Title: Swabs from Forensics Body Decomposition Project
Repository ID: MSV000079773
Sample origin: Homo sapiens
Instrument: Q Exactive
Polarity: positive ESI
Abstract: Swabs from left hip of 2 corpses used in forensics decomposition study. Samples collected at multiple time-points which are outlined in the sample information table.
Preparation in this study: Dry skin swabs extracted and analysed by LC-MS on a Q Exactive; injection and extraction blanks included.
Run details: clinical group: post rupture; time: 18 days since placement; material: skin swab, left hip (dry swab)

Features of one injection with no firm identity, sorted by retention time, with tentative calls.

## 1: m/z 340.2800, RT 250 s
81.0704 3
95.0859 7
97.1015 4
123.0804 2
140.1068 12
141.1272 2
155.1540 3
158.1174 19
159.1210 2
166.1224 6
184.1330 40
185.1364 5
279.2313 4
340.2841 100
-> By mass alone: 97.1015 C7H13+, 95.0859 C7H11+, 81.0704 C6H9+.

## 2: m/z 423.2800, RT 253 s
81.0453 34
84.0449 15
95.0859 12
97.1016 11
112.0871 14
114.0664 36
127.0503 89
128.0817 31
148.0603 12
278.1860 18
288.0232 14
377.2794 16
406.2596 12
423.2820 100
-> By mass alone: 128.0817 C5H10N3O+, 127.0503 C5H7N2O2+, 114.0664 C4H8N3O+, 112.0871 C5H10N3+, 97.1016 C7H13+, 95.0859 C7H11+, 84.0449 C4H6NO+, 81.0453 C4H5N2+.

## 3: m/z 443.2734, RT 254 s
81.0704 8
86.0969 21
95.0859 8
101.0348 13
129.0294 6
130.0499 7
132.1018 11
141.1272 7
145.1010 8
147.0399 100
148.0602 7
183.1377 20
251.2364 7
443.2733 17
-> By mass alone: 145.1010 C11H13+, 130.0499 C5H8NO3+, 101.0348 C3H5N2O2+, 95.0859 C7H11+, 86.0969 C5H12N+, 81.0704 C6H9+.

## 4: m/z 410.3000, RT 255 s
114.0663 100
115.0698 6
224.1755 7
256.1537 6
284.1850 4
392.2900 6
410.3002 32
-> Best ion formula, uncertain: C22H40N3O4+. Another ion of the same compound would help confirm this. Estimated probability 0.64.
Annotated peaks: 114.0663 C4H8N3O+ | 224.1755 C12H22N3O+ | 256.1537 C13H22NO4+ | 284.1850 C15H26NO4+ | 392.2900 C22H38N3O3+ (loss of H2O) | 410.3002 C22H40N3O4+ (precursor)

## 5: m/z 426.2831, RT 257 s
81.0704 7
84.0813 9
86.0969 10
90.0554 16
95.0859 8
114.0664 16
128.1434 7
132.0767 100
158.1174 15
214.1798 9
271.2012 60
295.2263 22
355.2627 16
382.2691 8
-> By mass alone: 128.1434 C8H18N+, 114.0664 C4H8N3O+, 95.0859 C7H11+, 90.0554 C3H8NO2+, 86.0969 C5H12N+, 84.0813 C5H10N+, 81.0704 C6H9+.

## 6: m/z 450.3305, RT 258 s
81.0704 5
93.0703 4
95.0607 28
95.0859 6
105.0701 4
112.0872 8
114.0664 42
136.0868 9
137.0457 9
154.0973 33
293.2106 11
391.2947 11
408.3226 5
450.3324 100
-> Best ion formula, uncertain: C25H44N3O4+. Estimated probability 0.59.
Annotated peaks: 81.0704 C6H9+ | 93.0703 C7H9+ | 95.0607 C5H7N2+ | 95.0859 C7H11+ | 105.0701 C8H9+ | 112.0872 C5H10N3+ | 114.0664 C4H8N3O+ | 136.0868 C7H10N3+ | 154.0973 C7H12N3O+ | 293.2106 C18H29O3+ | 391.2947 C23H39N2O3+ (loss of C2H5NO) | 408.3226 C23H42N3O3+ (loss of C2H2O) | 450.3324 C25H44N3O4+ (precursor)

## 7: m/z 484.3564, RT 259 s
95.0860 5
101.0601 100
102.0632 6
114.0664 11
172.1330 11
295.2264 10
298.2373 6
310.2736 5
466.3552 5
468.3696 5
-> By mass alone: 114.0664 C4H8N3O+, 101.0601 C5H9O2+.

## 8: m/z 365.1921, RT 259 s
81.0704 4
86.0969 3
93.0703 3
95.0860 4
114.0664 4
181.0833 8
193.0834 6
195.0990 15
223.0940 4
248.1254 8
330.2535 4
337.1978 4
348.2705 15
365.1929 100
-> Losses from the precursor: CO to 337.1978. By mass alone: 114.0664 C4H8N3O+, 95.0860 C7H11+, 93.0703 C7H9+, 86.0969 C5H12N+, 81.0704 C6H9+.

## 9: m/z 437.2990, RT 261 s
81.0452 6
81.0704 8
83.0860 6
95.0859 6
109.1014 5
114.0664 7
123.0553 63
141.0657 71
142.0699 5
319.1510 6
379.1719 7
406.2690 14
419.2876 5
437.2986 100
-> By mass alone: 141.0657 C6H9N2O2+, 114.0664 C4H8N3O+, 109.1014 C8H13+, 95.0859 C7H11+, 83.0860 C6H11+, 81.0704 C6H9+, 81.0452 C4H5N2+.

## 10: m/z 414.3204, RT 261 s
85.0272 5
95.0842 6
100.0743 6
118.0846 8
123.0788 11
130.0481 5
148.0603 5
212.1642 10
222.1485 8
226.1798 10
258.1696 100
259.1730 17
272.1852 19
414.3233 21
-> Candidate ion formulas, none certain: C23H44NO5+ (score 0.78, explains 47%). The first would be C23H43NO5 as [M+H]+. Under C23H44NO5+: fragments: 272.1852 C14H26NO4+, 258.1696 C13H24NO4+, 226.1798 C13H24NO2+, 222.1485 C13H20NO2+, 212.1642 C12H22NO2+, 148.0603 C5H10NO4+.

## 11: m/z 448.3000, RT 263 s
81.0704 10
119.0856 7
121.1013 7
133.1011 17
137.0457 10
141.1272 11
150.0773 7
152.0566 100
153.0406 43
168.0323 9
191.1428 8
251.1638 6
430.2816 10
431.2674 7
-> By mass alone: 121.1013 C9H13+, 119.0856 C9H11+, 81.0704 C6H9+.

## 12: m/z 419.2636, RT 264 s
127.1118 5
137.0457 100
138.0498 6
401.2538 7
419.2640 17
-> Candidate ion formulas, none certain: C22H35N4O4+ (score 0.37, explains 87%).

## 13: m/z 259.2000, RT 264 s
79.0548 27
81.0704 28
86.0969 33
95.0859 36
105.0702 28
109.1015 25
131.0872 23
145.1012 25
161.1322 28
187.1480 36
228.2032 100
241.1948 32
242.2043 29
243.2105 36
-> By mass alone: 109.1015 C8H13+.

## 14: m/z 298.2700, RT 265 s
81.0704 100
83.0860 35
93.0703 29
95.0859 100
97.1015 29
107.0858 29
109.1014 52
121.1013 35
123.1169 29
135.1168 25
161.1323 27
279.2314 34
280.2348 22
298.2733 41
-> By mass alone: 97.1015 C7H13+, 95.0859 C7H11+, 93.0703 C7H9+, 83.0860 C6H11+, 81.0704 C6H9+.

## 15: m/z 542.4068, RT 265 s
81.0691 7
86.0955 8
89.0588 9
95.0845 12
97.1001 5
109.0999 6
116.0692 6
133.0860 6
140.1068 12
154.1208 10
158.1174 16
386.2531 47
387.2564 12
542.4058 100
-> Not annotated.

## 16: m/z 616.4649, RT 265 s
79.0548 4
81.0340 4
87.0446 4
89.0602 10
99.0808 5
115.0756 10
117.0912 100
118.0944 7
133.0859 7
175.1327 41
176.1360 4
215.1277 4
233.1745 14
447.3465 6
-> [M+NH4]+ of C30H62O11; probably PPG (10), CC(O)COC(C)COC(C)COC(C)COC(C)COC(C)COC(C)COC(C)COC(C)COC(C)CO or a near isomer. Likely class: Organooxygen compounds. Estimated probability 0.87.
Annotated peaks: 79.0548 C6H7+ | 81.0340 C5H5O+ | 87.0446 C4H7O2+ | 89.0602 C4H9O2+ | 99.0808 C6H11O+ | 115.0756 C6H11O2+ | 117.0912 C6H13O2+ | 175.1327 C9H19O3+ | 215.1277 C11H19O4+ | 233.1745 C12H25O4+
Chance of each structure for C30H62O11 [M+NH4]+: PPG (10), CC(O)COC(C)COC(C)COC(C)COC(C)COC(C)COC(C)COC(C)COC(C)COC(C)CO 0.46 | CC(O)COC(C)COC(C)COC(C)COC(C)COCC(C)OCC(C)OCC(C)OCC(C)OCC(C)O 0.05 | something else 0.49

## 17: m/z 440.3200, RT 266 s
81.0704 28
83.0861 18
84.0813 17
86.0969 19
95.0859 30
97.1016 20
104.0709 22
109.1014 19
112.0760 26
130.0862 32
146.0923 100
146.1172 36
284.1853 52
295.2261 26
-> By mass alone: 146.0923 C5H12N3O2+, 112.0760 C6H10NO+, 109.1014 C8H13+, 104.0709 C4H10NO2+, 97.1016 C7H13+, 95.0859 C7H11+, 86.0969 C5H12N+, 84.0813 C5H10N+, 83.0861 C6H11+, 81.0704 C6H9+.

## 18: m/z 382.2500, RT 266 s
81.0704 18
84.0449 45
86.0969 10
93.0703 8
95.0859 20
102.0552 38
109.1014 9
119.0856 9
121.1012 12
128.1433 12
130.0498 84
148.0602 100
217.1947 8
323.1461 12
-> By mass alone: 130.0498 C5H8NO3+, 128.1433 C8H18N+, 121.1012 C9H13+, 119.0856 C9H11+, 109.1014 C8H13+, 102.0552 C4H8NO2+, 95.0859 C7H11+, 93.0703 C7H9+, 86.0969 C5H12N+, 84.0449 C4H6NO+, 81.0704 C6H9+.

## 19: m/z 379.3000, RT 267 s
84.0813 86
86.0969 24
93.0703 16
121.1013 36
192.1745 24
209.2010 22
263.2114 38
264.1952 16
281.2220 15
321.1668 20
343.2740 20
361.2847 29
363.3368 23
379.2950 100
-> By mass alone: 121.1013 C9H13+, 93.0703 C7H9+, 86.0969 C5H12N+, 84.0813 C5H10N+.

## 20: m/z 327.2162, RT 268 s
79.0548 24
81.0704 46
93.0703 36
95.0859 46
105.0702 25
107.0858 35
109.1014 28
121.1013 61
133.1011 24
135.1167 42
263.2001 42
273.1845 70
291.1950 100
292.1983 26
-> C18H31O5+; most likely C18H30O5 as [M+H]+. No structure assigned. Estimated probability 0.83.
Annotated peaks: 79.0548 C6H7+ | 81.0704 C6H9+ | 93.0703 C7H9+ | 95.0859 C7H11+ | 105.0702 C8H9+ | 107.0858 C8H11+ | 109.1014 C8H13+ | 121.1013 C9H13+ | 135.1167 C10H15+ | 263.2001 C17H27O2+ (loss of CH2O2 + H2O) | 273.1845 C18H25O2+ (loss of 3 H2O) | 291.1950 C18H27O3+ (loss of 2 H2O)

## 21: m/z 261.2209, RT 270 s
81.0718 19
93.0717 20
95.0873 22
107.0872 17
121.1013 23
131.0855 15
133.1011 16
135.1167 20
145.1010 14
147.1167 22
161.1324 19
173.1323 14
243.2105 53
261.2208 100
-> Losses from the precursor: H2O to 243.2105. By mass alone: 173.1323 C13H17+, 161.1324 C12H17+, 147.1167 C11H15+, 145.1010 C11H13+, 135.1167 C10H15+, 131.0855 C10H11+, 121.1013 C9H13+.

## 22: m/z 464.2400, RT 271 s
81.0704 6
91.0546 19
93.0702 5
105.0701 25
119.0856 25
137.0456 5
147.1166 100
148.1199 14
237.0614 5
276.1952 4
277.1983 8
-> By mass alone: 147.1166 C11H15+, 119.0856 C9H11+, 105.0701 C8H9+, 91.0546 C7H7+, 81.0704 C6H9+.

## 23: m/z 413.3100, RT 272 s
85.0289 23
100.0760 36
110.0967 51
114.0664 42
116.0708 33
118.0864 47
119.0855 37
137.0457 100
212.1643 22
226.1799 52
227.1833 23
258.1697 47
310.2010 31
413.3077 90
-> By mass alone: 119.0855 C9H11+, 118.0864 C5H12NO2+, 116.0708 C5H10NO2+, 114.0664 C4H8N3O+, 110.0967 C7H12N+, 100.0760 C5H10NO+, 85.0289 C4H5O2+.

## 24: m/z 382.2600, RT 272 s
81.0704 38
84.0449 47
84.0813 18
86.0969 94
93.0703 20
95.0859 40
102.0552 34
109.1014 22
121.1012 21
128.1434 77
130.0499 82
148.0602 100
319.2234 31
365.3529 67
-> C21H36NO5+; most likely C21H35NO5 as [M+H]+. No structure assigned. Likely class: Carboxylic acids and derivatives. Estimated probability 0.89.
Annotated peaks: 81.0704 C6H9+ | 84.0449 C4H6NO+ | 84.0813 C5H10N+ | 86.0969 C5H12N+ | 93.0703 C7H9+ | 95.0859 C7H11+ | 102.0552 C4H8NO2+ | 109.1014 C8H13+ | 121.1012 C9H13+ | 128.1434 C8H18N+ | 130.0499 C5H8NO3+ | 148.0602 C5H10NO4+

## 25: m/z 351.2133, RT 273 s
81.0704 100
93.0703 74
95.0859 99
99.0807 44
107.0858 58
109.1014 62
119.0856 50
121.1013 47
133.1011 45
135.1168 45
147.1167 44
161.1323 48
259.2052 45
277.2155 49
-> By mass alone: 161.1323 C12H17+, 147.1167 C11H15+, 135.1168 C10H15+, 121.1013 C9H13+, 119.0856 C9H11+, 109.1014 C8H13+, 107.0858 C8H11+, 99.0807 C6H11O+, 95.0859 C7H11+, 93.0703 C7H9+, 81.0704 C6H9+.

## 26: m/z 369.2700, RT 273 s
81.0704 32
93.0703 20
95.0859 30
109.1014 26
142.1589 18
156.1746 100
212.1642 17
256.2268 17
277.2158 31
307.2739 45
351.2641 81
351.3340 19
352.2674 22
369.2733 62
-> By mass alone: 156.1746 C10H22N+, 142.1589 C9H20N+, 109.1014 C8H13+, 95.0859 C7H11+, 93.0703 C7H9+, 81.0704 C6H9+.

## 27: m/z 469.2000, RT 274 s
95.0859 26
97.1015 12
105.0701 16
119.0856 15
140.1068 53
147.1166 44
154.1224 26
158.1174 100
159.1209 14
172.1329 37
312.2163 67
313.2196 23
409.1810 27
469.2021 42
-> Losses from the precursor: C2H4O2 to 409.1810. By mass alone: 147.1166 C11H15+, 119.0856 C9H11+, 105.0701 C8H9+, 97.1015 C7H13+, 95.0859 C7H11+. Candidate ion formulas, none certain: C22H33N2O7S+ (score 0.25, explains 97%).

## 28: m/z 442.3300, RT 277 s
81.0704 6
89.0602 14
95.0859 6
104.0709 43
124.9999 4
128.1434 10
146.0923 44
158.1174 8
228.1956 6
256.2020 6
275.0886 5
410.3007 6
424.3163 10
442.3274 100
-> By mass alone: 146.0923 C5H12N3O2+, 128.1434 C8H18N+, 104.0709 C4H10NO2+, 95.0859 C7H11+, 89.0602 C4H9O2+, 81.0704 C6H9+.

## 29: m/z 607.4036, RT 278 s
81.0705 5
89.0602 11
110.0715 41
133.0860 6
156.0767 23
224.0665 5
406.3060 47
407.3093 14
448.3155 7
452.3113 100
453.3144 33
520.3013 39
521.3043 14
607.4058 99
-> By mass alone: 156.0767 C6H10N3O2+, 110.0715 C5H8N3+, 89.0602 C4H9O2+, 81.0705 C6H9+.
